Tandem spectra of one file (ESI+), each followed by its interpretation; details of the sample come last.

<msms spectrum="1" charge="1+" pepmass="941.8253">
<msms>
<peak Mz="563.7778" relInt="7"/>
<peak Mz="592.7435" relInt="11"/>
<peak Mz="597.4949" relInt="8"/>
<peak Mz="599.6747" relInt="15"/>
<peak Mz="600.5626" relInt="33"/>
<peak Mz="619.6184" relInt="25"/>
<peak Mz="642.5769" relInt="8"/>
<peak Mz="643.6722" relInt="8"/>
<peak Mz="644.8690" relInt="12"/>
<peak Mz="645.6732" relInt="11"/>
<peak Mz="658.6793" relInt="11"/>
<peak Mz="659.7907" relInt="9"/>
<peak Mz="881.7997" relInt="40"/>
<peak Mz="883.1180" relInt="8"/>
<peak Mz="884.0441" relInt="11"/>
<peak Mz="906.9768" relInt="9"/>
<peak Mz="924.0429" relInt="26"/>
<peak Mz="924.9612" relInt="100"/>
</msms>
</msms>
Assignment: The ion is C59H109N2O6+. This ion alone may not settle the call. It comes off at 1671 s.

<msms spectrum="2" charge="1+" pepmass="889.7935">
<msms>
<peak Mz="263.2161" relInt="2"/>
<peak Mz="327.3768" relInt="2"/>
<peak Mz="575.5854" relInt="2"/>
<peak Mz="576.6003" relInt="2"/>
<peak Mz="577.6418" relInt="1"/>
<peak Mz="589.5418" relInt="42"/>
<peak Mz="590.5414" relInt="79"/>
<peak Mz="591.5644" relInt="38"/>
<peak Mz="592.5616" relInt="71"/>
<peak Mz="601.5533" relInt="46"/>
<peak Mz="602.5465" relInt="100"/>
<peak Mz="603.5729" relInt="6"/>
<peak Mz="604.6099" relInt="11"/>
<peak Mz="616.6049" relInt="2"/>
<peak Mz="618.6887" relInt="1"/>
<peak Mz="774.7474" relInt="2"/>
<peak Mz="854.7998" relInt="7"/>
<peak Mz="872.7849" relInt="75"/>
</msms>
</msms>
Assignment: Tentative composition C55H105N2O6+. This ion alone may not settle the call. It comes off at 1667 s.

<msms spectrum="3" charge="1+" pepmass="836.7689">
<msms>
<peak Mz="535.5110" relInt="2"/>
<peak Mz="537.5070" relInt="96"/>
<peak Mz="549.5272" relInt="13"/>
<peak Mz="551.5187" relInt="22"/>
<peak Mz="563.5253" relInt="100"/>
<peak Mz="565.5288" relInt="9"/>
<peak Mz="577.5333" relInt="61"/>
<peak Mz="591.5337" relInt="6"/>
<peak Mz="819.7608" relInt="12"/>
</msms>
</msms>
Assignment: The ion is C52H102NO6+. This scan alone may not settle the call. It comes off at 1673 s.

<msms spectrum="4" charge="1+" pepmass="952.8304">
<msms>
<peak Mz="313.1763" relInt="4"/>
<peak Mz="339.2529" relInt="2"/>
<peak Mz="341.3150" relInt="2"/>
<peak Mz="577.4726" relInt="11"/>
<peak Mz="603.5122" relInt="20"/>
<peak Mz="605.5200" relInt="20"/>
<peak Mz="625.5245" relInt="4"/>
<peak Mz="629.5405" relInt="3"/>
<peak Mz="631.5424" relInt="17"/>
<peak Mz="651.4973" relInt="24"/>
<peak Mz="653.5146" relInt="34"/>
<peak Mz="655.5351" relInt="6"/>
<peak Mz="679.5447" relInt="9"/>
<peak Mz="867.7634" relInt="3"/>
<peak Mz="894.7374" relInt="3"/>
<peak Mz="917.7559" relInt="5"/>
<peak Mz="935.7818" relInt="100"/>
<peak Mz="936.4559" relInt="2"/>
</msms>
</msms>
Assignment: Tentative composition C61H110NO6+. Some main peaks are unassigned, so the spectrum may be mixed. It comes off at 1679 s.

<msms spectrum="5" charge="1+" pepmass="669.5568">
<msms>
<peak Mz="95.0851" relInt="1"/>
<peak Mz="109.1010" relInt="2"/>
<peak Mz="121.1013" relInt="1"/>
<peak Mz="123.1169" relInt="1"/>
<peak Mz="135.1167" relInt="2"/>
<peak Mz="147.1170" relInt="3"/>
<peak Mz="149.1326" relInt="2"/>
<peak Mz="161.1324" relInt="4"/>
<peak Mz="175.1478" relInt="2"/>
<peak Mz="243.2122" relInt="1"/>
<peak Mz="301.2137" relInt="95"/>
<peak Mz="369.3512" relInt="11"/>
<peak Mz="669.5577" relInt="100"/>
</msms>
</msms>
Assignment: Tentatively the lipid CE 18:3 (C45H74O2, [M+Na]+). Estimated probability 0.55. It comes off at 1676 s.
Peaks: 161.1324 C12H17+; 301.2137 C18H30NaO2+; 369.3512 C27H45+; 669.5577 precursor

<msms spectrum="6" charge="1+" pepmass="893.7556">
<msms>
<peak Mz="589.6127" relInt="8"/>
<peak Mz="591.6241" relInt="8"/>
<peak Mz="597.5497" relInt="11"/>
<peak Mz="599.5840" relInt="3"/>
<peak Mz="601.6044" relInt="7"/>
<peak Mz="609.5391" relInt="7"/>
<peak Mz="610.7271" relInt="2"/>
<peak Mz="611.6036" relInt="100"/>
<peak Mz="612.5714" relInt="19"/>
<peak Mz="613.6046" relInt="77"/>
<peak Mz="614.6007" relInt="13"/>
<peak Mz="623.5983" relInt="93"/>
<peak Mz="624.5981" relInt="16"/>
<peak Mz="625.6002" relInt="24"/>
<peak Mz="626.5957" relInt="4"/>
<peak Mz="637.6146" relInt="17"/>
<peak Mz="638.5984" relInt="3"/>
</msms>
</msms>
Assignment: The ion is C56H102NaO6+. This scan alone may not settle the call. It comes off at 1677 s.

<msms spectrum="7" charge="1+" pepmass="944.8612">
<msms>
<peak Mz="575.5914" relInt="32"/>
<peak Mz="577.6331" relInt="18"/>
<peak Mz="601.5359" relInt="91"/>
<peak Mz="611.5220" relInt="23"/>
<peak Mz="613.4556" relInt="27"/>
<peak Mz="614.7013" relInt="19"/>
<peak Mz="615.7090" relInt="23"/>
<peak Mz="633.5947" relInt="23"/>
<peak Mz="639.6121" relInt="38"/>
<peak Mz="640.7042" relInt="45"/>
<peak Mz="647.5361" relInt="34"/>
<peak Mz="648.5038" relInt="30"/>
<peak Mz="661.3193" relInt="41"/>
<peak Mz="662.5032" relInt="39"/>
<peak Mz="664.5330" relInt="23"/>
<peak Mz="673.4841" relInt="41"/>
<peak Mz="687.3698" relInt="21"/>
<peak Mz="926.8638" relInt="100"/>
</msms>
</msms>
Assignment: Tentative composition C60H114NO6+. It comes off at 1667 s.

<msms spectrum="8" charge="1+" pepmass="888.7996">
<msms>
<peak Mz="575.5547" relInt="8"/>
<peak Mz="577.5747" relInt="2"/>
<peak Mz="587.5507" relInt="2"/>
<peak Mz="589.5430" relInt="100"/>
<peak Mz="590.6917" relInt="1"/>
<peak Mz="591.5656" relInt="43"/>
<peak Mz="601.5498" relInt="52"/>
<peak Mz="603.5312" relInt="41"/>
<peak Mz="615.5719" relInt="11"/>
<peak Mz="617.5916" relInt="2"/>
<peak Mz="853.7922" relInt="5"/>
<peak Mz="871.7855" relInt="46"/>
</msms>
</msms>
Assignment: Tentative composition C56H106NO6+. This scan alone may not settle the call. It comes off at 1673 s.

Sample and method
Organism or sample type: Homo sapiens
Instrument: LTQ Velos ETD
Study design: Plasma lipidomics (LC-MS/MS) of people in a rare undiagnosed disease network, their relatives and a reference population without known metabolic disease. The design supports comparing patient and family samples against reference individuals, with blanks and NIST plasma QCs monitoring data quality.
Method: LC-MS/MS lipidomics positive mode
Clinical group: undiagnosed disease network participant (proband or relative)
Material: blood plasma
Data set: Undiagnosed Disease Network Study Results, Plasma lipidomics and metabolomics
